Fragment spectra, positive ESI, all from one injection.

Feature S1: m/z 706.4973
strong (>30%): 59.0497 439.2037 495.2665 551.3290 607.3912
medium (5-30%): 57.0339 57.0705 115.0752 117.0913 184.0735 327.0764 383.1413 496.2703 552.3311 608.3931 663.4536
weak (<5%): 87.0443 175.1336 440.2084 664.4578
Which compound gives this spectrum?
Small ions: 117.0913 C6H13O2+, 59.0497 C3H7O+, 57.0705 C4H9+, 57.0339 C3H5O+. RT 6.0 min.

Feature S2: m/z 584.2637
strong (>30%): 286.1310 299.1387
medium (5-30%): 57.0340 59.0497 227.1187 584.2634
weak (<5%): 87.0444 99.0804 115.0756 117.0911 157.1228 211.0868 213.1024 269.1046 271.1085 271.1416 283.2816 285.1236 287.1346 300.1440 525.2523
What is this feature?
Small ions: 59.0497 C3H7O+, 57.0340 C3H5O+. RT 6.0 min.

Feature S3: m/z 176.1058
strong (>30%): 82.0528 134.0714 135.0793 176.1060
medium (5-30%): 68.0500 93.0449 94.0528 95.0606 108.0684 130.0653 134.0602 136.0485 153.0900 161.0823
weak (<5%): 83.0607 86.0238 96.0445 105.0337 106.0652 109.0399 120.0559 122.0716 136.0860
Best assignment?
Small ions: 161.0823 C8H9N4+, 134.0714 C7H8N3+, 130.0653 C9H8N+, 68.0500 C4H6N+. Possible markers: 130.0653 (indole methylene). RT 6.0 min.

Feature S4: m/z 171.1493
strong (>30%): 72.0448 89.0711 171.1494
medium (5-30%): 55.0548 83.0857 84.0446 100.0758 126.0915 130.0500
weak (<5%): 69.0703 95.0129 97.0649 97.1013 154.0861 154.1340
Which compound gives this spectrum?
[M+H]+ of C9H18N2O; a weak lead is 3-Cyclohexyl-1,1-dimethylurea, CN(C)C(=O)NC1CCCCC1 or something close to it. Estimated probability 0.57. RT 6.0 min.
Possible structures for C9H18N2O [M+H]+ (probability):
- 0.45 3-Cyclohexyl-1,1-dimethylurea, CN(C)C(=O)NC1CCCCC1
- 0.55 not listed
Peak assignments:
- 55.0548 C4H7+
- 72.0448 C3H6NO+
- 83.0857 C6H11+
- 84.0446 C4H6NO+
- 89.0711 C3H9N2O+
- 97.0649 C6H9O+
- 97.1013 C7H13+
- 100.0758 C5H10NO+
- 126.0915 C7H12NO+
- 171.1494 C9H19N2O+ precursor

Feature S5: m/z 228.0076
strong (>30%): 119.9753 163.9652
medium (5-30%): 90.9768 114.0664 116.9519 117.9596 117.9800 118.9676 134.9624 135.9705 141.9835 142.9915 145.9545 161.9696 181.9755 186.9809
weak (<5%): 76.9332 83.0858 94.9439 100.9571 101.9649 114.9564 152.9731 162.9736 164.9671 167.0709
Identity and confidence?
Reads as inorganic or metal-containing ion. Estimated probability 0.80. RT 6.1 min.

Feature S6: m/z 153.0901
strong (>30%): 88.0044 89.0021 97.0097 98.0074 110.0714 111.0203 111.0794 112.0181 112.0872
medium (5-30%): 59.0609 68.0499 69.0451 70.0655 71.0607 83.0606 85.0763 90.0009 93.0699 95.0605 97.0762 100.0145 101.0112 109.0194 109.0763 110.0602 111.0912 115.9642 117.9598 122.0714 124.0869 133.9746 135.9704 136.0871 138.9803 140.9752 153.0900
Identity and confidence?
Mass differences fit C2H2O to 111.0794. Small ions: 136.0871 C7H10N3+, 124.0869 C6H10N3+, 122.0714 C6H8N3+, 111.0912 C6H11N2+, 110.0714 C5H8N3+, 110.0602 C6H8NO+, 109.0763 C6H9N2+, 97.0762 C5H9N2+, 95.0605 C5H7N2+, 93.0699 C7H9+, 85.0763 C4H9N2+, 83.0606 C4H7N2+, 59.0609 C2H7N2+. Possible markers: 110.0714 (histidine immonium). RT 6.1 min.

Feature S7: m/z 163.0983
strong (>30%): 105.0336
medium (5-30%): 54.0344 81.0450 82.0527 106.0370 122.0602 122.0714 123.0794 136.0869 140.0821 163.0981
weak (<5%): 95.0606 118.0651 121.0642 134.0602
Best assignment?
Ion formula C8H11N4+; adduct and structure open. RT 6.1 min.

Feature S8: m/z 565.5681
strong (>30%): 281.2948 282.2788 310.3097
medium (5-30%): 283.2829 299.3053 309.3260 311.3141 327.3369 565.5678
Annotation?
[M+H]+ of C36H72N2O2; probably N-[2-(hexadecanoylamino)ethyl]octadecanamide, CCCCCCCCCCCCCCCCCC(=O)NCCNC(=O)CCCCCCCCCCCCCCC or a near isomer. Class: Fatty Acyls. Estimated probability 0.73. RT 6.1 min.
Possible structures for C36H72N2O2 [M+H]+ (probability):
- 0.73 N-[2-(hexadecanoylamino)ethyl]octadecanamide, CCCCCCCCCCCCCCCCCC(=O)NCCNC(=O)CCCCCCCCCCCCCCC
- 0.27 not listed
Peak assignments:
- 281.2948 C18H37N2+
- 282.2788 C18H36NO+
- 299.3053 C18H39N2O+
- 309.3260 C20H41N2+
- 310.3097 C20H40NO+
- 327.3369 C20H43N2O+
- 565.5678 C36H73N2O2+ precursor

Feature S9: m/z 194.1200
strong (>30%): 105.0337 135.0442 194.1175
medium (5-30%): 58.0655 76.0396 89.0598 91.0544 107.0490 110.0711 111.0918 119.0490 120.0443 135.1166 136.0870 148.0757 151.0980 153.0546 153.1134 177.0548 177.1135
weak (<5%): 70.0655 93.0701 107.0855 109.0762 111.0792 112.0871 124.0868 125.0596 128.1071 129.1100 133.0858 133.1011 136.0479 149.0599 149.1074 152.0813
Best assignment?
C11H16NO2+; most likely C11H15NO2 as [M+H]+. No structure assigned. Estimated probability 0.81. RT 6.1 min.
Peak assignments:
- 58.0655 C3H8N+
- 70.0655 C4H8N+
- 76.0396 C2H6NO2+
- 91.0544 C7H7+
- 93.0701 C7H9+
- 105.0337 C7H5O+
- 107.0490 C7H7O+
- 107.0855 C8H11+
- 119.0490 C8H7O+
- 120.0443 C7H6NO+
- 125.0596 C7H9O2+
- 128.1071 C7H14NO+
- 133.1011 C10H13+
- 135.0442 C8H7O2+
- 135.1166 C10H15+
- 148.0757 C9H10NO+
- 149.0599 C9H9O2+
- 194.1175 C11H16NO2+ precursor

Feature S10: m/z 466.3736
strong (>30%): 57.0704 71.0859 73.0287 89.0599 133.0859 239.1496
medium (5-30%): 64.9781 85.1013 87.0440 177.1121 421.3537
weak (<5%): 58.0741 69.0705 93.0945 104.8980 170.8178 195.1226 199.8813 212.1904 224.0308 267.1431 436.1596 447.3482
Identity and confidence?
C24H52NO7+; most likely C24H48O7 as [M+NH4]+. No structure assigned. Class: Carboxylic acids and derivatives. Estimated probability 0.90. RT 6.2 min.
Possible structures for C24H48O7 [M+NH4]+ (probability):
- 0.07 CCCCCCCCCCCCCC(=O)OCCOCCOCCOCCOCCO
- 0.07 CCCCCCCCCCCCCOCCOCCOCCOCCOCCOC=O (in silico)
- 0.04 CCCCCCCCCCCCOCCOCCOCCOCCOCCOC(C)=O
- 0.82 not listed
Peak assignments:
- 57.0704 C4H9+
- 71.0859 C5H11+
- 73.0287 C3H5O2+
- 85.1013 C6H13+
- 87.0440 C4H7O2+
- 239.1496 C10H23O6+
- 267.1431 C11H23O7+
- 421.3537 C23H49O6+

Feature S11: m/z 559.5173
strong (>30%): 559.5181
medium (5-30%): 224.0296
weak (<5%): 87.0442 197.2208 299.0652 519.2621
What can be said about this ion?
Ion formula C34H68N2NaO2+; adduct and structure open. This ion alone may not settle the call. RT 6.2 min.

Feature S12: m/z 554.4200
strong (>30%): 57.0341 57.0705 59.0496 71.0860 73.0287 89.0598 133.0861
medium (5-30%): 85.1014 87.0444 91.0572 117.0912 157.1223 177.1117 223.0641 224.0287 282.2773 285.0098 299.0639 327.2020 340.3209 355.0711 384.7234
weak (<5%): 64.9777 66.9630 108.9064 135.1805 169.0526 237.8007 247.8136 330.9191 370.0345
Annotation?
Small ions: 157.1223 C9H17O2+, 133.0861 C6H13O3+, 117.0912 C6H13O2+, 89.0598 C4H9O2+, 87.0444 C4H7O2+, 85.1014 C6H13+, 73.0287 C3H5O2+, 71.0860 C5H11+, 59.0496 C3H7O+, 57.0705 C4H9+, 57.0341 C3H5O+. Possible markers: 133.0861 (polyethylene glycol unit), 89.0598 (polyethylene glycol unit). RT 6.2 min.

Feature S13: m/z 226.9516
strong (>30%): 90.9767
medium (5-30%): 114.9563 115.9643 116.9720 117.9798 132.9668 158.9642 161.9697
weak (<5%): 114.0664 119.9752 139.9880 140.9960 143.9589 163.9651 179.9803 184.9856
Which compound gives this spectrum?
Reads as inorganic or metal-containing ion. Estimated probability 0.80. RT 6.3 min.

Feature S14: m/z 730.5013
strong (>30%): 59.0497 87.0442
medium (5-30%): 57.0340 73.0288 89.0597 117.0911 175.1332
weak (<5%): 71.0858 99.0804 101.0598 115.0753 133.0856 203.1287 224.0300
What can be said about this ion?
Small ions: 117.0911 C6H13O2+, 89.0597 C4H9O2+, 87.0442 C4H7O2+, 73.0288 C3H5O2+, 59.0497 C3H7O+, 57.0340 C3H5O+. RT 6.3 min.

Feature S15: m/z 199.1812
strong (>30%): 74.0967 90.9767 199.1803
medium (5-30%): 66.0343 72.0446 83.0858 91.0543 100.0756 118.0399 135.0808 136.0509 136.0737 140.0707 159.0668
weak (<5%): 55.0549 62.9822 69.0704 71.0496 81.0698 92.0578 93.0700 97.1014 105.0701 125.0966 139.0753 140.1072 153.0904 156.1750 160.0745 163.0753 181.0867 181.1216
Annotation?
C11H23N2O+; most likely C11H22N2O as [M+H]+. No structure assigned. RT 6.3 min.

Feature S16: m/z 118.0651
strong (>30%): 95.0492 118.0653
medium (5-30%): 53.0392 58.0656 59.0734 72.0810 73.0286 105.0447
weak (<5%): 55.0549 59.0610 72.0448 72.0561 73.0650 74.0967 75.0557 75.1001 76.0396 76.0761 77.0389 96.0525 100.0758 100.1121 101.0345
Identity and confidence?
Ion formula C8H8N+; adduct and structure open. RT 6.3 min.

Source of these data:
Organism: Homo sapiens
Mass spectrometer: Q Exactive
Preparation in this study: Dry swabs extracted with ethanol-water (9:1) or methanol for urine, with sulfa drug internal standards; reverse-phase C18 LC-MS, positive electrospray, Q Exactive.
Extract: methanol
Method: C18 positive ESI, Q Exactive
Material: urine
Clinical group: healthy
Title: Amerindians UrbanizationGradient
